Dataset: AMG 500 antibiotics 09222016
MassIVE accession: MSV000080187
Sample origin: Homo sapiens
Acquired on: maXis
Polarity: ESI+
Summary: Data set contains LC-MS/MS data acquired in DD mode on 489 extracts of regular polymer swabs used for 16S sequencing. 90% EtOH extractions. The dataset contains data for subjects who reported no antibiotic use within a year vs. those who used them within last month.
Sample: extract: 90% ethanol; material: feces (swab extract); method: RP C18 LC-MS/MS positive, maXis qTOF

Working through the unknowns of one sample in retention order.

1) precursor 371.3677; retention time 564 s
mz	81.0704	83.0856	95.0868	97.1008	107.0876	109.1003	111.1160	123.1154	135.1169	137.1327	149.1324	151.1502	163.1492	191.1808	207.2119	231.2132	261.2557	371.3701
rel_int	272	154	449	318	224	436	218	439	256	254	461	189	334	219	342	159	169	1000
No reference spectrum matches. Formula: undetermined. Small ions: 149.1324 C11H17+, 137.1327 C10H17+, 135.1169 C10H15+, 111.1160 C8H15+, 109.1003 C8H13+, 97.1008 C7H13+, 83.0856 C6H11+, 81.0704 C6H9+.

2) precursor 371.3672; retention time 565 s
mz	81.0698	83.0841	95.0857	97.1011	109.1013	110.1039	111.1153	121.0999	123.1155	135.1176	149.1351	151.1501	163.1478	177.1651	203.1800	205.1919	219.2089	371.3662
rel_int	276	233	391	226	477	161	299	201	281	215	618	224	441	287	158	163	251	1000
Ion formula C27H47+; adduct and structure open. A better scan would help confirm this.

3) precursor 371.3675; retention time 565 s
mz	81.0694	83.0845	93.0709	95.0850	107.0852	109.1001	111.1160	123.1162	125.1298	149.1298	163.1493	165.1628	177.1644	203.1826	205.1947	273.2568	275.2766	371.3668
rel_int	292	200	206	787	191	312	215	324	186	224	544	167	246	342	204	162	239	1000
Tentative composition C27H47+.
Fragment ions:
  m/z 371.3668 C27H47+ (precursor)
  m/z 273.2568 C20H33+ (loss of C7H14)
  m/z 205.1947 C15H25+ (loss of C12H22)
  m/z 165.1628 C12H21+
  m/z 123.1162 C9H15+
  m/z 111.1160 C8H15+
  m/z 109.1001 C8H13+
  m/z 107.0852 C8H11+
  m/z 95.0850 C7H11+
  m/z 83.0845 C6H11+
  m/z 81.0694 C6H9+

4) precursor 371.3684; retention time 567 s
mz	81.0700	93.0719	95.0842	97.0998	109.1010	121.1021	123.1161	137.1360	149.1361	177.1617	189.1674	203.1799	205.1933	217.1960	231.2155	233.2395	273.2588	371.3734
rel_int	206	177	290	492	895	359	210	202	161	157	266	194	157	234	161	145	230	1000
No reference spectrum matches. Formula: undetermined. Small ions: 123.1161 C9H15+, 109.1010 C8H13+, 81.0700 C6H9+.

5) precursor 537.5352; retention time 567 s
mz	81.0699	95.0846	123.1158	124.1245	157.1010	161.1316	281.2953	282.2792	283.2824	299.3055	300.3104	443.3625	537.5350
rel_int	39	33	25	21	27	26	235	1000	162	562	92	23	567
Tentatively N-[2-(hexadecanoylamino)ethyl]hexadecanamide, CCCCCCCCCCCCCCCC(=O)NCCNC(=O)CCCCCCCCCCCCCCC or a related isomer (C34H68N2O2, [M+H]+).
Fragment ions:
  m/z 537.5350 C34H69N2O2+ (precursor)
  m/z 299.3055 C18H39N2O+
  m/z 282.2792 C18H36NO+
  m/z 281.2953 C18H37N2+
Structure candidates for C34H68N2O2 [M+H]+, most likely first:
  0.66 N-[2-(hexadecanoylamino)ethyl]hexadecanamide, CCCCCCCCCCCCCCCC(=O)NCCNC(=O)CCCCCCCCCCCCCCC
  0.34 not listed

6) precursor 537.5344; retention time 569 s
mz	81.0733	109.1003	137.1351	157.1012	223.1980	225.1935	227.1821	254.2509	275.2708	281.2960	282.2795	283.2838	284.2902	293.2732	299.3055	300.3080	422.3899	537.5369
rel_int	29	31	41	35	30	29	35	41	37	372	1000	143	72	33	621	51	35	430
Tentatively N-[2-(hexadecanoylamino)ethyl]hexadecanamide, CCCCCCCCCCCCCCCC(=O)NCCNC(=O)CCCCCCCCCCCCCCC or a related isomer (C34H68N2O2, [M+H]+). Class: Fatty Acyls. A better scan would help confirm this.
Fragment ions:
  m/z 537.5369 C34H69N2O2+ (precursor)
  m/z 299.3055 C18H39N2O+
  m/z 282.2795 C18H36NO+
Structure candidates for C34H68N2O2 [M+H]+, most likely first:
  0.63 N-[2-(hexadecanoylamino)ethyl]hexadecanamide, CCCCCCCCCCCCCCCC(=O)NCCNC(=O)CCCCCCCCCCCCCCC
  0.37 not listed

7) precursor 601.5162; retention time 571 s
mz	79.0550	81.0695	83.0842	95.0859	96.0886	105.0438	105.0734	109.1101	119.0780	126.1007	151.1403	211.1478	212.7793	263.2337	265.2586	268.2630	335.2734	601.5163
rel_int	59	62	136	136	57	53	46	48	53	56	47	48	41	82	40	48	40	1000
Tentative composition C39H69O4+. A better scan would help confirm this.

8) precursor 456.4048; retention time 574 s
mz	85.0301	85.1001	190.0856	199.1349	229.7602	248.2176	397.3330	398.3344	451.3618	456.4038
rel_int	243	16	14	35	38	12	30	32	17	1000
Tentative composition C27H54NO4+.

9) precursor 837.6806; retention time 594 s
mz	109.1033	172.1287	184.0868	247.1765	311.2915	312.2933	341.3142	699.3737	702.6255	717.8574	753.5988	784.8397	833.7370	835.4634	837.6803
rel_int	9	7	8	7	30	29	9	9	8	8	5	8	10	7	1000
Tentative composition C48H94NaO9+. Another ion of the same compound would help confirm this.

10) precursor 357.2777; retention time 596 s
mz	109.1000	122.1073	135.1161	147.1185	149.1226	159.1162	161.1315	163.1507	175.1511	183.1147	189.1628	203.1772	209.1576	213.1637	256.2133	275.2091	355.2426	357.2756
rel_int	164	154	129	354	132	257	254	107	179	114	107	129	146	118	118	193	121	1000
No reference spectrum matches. Formula: undetermined. Small ions: 161.1315 C12H17+, 159.1162 C12H15+, 135.1161 C10H15+.

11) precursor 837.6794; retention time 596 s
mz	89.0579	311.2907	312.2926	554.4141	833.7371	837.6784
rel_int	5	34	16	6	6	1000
Tentative composition C48H94NaO9+. Another ion of the same compound would help confirm this.

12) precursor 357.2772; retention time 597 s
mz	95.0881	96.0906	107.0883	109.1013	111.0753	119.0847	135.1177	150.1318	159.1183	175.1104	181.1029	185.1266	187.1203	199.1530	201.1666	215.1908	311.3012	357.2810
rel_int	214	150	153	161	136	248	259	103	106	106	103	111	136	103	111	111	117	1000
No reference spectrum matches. Formula: undetermined. Small ions: 119.0847 C9H11+, 109.1013 C8H13+.

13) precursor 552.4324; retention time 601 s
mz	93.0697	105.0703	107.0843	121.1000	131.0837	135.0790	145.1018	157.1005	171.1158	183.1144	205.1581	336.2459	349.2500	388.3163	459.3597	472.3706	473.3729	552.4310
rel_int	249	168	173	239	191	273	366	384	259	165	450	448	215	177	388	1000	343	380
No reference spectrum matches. Formula: undetermined. Small ions: 171.1158 C13H15+, 157.1005 C12H13+, 105.0703 C8H9+, 93.0697 C7H9+.

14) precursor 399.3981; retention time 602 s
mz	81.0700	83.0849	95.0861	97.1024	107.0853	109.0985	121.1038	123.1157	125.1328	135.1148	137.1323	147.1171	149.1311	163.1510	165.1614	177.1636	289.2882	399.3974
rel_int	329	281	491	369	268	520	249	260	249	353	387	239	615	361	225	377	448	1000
Tentative composition C29H51+. A better scan would help confirm this.

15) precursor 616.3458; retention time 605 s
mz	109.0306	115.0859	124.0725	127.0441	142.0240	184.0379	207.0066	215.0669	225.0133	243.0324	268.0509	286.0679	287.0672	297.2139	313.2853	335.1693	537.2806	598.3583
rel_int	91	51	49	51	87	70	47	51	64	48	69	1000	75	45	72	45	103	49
Ion C27H55NO12P+, likely [M+H]+ of C27H54NO12P; structure open. A better scan would help confirm this.
Fragment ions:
  m/z 537.2806 C25H46O10P+ (loss of C2H9NO2)
  m/z 335.1693 C15H27O8+
  m/z 287.0672 C12H16O6P+
  m/z 286.0679 C8H17NO8P+
  m/z 215.0669 C6H16O6P+
  m/z 184.0379 C11H6NO2+

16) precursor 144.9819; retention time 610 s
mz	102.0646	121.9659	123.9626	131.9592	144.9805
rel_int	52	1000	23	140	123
Reads as inorganic or metal-containing ion.

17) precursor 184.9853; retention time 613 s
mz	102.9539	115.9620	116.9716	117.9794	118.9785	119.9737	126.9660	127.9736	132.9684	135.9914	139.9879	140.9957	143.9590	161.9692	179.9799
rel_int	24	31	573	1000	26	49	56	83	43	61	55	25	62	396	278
Reads as inorganic or metal-containing ion.

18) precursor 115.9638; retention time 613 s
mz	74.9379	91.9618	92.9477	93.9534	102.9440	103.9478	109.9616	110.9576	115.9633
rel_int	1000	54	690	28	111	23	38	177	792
Reads as inorganic or metal-containing ion.

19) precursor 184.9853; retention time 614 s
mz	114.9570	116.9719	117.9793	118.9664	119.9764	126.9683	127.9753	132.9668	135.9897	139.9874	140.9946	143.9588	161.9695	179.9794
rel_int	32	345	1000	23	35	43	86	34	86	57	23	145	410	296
Reads as inorganic or metal-containing ion.

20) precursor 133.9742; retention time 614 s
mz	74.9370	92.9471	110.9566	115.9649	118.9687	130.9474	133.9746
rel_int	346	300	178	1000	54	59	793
Reads as inorganic or metal-containing ion.

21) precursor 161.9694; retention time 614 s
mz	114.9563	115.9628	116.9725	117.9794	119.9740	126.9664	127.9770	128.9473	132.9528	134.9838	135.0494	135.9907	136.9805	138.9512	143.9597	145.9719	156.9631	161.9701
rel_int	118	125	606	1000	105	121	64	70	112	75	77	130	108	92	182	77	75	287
Reads as inorganic or metal-containing ion.

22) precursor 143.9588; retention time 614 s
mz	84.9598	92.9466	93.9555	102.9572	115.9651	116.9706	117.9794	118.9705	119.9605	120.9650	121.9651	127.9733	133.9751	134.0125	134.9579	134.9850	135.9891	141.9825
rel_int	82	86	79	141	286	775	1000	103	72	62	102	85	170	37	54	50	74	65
Reads as inorganic or metal-containing ion.

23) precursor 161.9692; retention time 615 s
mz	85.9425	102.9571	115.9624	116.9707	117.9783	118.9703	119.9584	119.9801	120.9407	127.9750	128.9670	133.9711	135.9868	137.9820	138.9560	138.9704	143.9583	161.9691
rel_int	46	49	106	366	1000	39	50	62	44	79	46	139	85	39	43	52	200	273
Reads as inorganic or metal-containing ion.

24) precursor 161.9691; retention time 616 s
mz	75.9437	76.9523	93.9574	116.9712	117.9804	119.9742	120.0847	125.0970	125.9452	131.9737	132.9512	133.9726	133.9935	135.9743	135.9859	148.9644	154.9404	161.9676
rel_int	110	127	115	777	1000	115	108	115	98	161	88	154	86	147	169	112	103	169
Reads as inorganic or metal-containing ion.

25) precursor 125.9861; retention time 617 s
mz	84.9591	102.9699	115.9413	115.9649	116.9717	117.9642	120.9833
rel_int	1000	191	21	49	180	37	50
Reads as inorganic or metal-containing ion.
